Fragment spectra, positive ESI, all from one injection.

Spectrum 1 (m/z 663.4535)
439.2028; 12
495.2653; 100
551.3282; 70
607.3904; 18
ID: Tentatively Tris(2,4-di-tert-butylphenyl)phosphate, CC(C)(C)c1ccc(OP(=O)(Oc2ccc(C(C)(C)C)cc2C(C)(C)C)Oc2ccc(C(C)(C)C)cc2C(C)(C)C)c(C(C)(C)C)c1 (C42H63O4P, [M+H]+). RT 83.1 min.
Possible structures for C42H63O4P [M+H]+ (probability): Tris(2,4-di-tert-butylphenyl)phosphate, CC(C)(C)c1ccc(OP(=O)(Oc2ccc(C(C)(C)C)cc2C(C)(C)C)Oc2ccc(C(C)(C)C)cc2C(C)(C)C)c(C(C)(C)C)c1 0.54 | tris(3,5-ditert-butylphenyl) phosphate, CC(C)(C)c1cc(OP(=O)(Oc2cc(C(C)(C)C)cc(C(C)(C)C)c2)Oc2cc(C(C)(C)C)cc(C(C)(C)C)c2)cc(C(C)(C)C)c1 0.04 | none of these 0.42
Peak assignments: 439.2028 = C26H32O4P+ | 495.2653 = C30H40O4P+ (loss of C12H24) | 551.3282 = C34H48O4P+ (loss of C8H16) | 607.3904 = C38H56O4P+ (loss of C4H8)

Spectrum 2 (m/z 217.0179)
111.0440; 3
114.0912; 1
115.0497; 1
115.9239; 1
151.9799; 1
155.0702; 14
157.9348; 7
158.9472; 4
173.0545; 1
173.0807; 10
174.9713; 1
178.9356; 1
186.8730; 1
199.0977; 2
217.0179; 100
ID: Small ions: 111.0440 C6H7O2+. RT 83.5 min.

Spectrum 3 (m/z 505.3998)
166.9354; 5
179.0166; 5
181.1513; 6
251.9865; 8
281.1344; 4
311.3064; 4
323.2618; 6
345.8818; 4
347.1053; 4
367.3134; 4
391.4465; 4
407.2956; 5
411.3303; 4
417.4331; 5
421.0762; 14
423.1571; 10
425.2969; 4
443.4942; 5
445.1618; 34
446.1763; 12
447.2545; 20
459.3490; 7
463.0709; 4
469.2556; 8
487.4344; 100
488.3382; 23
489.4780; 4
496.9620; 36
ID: Ion formula probably C30H53N2O4+. A better scan would help confirm this. Some main peaks are unassigned, so the spectrum may be mixed. RT 83.3 min.

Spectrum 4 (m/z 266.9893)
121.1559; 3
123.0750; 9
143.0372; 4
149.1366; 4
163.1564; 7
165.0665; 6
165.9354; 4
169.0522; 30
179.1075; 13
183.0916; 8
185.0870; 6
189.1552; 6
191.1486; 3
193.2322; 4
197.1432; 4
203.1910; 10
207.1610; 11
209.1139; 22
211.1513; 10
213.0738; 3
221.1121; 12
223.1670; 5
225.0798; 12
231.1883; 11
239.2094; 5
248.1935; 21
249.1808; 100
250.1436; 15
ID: Reads as inorganic or metal-containing ion. A better scan would help confirm this. RT 83.1 min.

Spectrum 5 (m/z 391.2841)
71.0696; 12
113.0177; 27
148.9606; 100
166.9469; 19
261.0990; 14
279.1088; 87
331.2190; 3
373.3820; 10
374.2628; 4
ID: Ion formula C24H39O4+; adduct and structure open. A better scan would help confirm this. Some main peaks are unassigned, so the spectrum may be mixed. RT 83.2 min.

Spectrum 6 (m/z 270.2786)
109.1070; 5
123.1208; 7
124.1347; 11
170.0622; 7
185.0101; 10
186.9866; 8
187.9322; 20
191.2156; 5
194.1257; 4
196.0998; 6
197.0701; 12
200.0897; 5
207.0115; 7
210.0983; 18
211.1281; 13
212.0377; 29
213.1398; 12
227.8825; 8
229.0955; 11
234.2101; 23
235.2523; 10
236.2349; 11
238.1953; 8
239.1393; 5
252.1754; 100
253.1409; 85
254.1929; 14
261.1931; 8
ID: Ion formula probably C17H36NO+. Some main peaks are unassigned, so the spectrum may be mixed. RT 83.8 min.

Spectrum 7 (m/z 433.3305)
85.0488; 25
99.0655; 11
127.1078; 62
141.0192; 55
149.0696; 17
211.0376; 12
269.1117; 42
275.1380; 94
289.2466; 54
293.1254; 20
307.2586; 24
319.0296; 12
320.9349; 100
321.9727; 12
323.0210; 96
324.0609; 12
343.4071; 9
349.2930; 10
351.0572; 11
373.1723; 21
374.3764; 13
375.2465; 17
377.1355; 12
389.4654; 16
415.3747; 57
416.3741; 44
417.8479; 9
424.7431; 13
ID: Ion formula probably C27H45O4+. Some main peaks are unassigned, so the spectrum may be mixed. RT 84.0 min.

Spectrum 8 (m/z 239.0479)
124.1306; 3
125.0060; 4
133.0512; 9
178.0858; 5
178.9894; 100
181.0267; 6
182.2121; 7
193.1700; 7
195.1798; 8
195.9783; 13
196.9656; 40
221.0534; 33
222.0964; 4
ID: Reads as inorganic or metal-containing ion. A better scan would help confirm this. RT 83.9 min.

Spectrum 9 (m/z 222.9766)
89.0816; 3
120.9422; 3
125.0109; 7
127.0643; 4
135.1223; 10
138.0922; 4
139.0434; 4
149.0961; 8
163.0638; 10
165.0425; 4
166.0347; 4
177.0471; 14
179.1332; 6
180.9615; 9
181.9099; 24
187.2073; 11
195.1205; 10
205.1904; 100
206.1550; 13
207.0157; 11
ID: Reads as inorganic or metal-containing ion. A better scan would help confirm this. RT 83.0 min.

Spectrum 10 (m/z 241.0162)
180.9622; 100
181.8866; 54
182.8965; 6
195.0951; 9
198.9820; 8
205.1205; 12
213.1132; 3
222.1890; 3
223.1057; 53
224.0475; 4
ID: Reads as inorganic or metal-containing ion. A better scan would help confirm this. RT 83.4 min.

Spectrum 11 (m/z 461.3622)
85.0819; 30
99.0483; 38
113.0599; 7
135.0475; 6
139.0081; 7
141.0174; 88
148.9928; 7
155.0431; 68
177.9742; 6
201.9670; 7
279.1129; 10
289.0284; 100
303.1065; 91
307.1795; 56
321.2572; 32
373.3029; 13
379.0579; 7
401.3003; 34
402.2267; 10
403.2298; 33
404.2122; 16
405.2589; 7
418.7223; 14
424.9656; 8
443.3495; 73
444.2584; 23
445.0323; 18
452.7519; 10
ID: Ion formula probably C29H49O4+. Some main peaks are unassigned, so the spectrum may be mixed. RT 83.4 min.

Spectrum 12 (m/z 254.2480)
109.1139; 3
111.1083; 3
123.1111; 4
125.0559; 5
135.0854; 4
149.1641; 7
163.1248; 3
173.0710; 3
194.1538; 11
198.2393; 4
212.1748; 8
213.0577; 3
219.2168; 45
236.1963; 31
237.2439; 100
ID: Ion formula C16H32NO+; adduct and structure open. A better scan would help confirm this. RT 83.6 min.

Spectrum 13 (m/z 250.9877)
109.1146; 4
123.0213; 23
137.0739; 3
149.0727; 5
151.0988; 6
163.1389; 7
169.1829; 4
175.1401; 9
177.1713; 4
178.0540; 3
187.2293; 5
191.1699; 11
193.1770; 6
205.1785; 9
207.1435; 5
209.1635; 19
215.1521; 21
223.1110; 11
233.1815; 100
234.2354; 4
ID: Reads as inorganic or metal-containing ion. A better scan would help confirm this. RT 83.2 min.

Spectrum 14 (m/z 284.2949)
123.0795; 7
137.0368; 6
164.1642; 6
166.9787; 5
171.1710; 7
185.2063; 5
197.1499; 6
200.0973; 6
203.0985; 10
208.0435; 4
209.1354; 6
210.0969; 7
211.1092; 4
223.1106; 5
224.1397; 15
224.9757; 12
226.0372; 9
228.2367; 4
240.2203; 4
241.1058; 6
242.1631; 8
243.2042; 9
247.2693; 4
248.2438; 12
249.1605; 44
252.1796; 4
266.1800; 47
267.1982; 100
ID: Ion formula probably C18H38NO+. A better scan would help confirm this. Some main peaks are unassigned, so the spectrum may be mixed. RT 83.7 min.

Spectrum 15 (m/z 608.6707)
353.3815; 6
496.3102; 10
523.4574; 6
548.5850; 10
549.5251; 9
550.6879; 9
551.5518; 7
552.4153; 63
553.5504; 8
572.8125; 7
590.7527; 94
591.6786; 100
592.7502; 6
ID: Reads as inorganic or metal-containing ion. RT 83.3 min.

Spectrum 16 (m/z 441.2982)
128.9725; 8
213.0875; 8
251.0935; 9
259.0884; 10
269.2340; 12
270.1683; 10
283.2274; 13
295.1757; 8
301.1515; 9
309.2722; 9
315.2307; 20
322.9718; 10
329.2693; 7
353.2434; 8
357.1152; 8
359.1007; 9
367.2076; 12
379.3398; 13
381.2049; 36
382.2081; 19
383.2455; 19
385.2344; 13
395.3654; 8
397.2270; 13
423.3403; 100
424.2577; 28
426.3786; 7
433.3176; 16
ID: Ion formula probably C26H42NaO4+. A better scan would help confirm this. RT 83.5 min.

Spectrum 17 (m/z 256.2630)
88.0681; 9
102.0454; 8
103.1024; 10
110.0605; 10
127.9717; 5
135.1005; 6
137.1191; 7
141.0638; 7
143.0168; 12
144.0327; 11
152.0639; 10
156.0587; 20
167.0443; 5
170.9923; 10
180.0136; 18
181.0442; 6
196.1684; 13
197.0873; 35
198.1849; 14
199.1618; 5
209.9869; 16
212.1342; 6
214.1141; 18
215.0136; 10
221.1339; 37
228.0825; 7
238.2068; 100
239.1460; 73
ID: Ion formula probably C16H34NO+. RT 83.4 min.

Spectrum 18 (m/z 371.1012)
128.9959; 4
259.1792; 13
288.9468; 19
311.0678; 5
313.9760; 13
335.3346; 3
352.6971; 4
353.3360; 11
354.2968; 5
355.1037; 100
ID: Reads as siloxane background ion. A better scan would help confirm this. RT 83.3 min.

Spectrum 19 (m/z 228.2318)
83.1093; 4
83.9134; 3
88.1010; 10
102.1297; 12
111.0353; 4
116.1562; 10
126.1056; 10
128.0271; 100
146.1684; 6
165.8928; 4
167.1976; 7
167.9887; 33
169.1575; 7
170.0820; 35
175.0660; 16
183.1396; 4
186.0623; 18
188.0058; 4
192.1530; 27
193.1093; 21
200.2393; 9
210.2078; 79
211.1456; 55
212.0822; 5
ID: Ion formula probably C14H30NO+. Some main peaks are unassigned, so the spectrum may be mixed. RT 83.5 min.

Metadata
Organism or sample type: Homo sapiens
Instrument: LTQ Orbitrap Velos
Study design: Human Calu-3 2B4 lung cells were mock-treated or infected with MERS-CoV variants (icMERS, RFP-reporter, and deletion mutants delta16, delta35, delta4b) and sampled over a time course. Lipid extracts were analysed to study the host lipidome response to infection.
Material: Calu-3 2B4 cells
Treatment: MERS-CoV delta35 mutant infection
Time: 18 hours
Method: lipidomics, positive mode
Study: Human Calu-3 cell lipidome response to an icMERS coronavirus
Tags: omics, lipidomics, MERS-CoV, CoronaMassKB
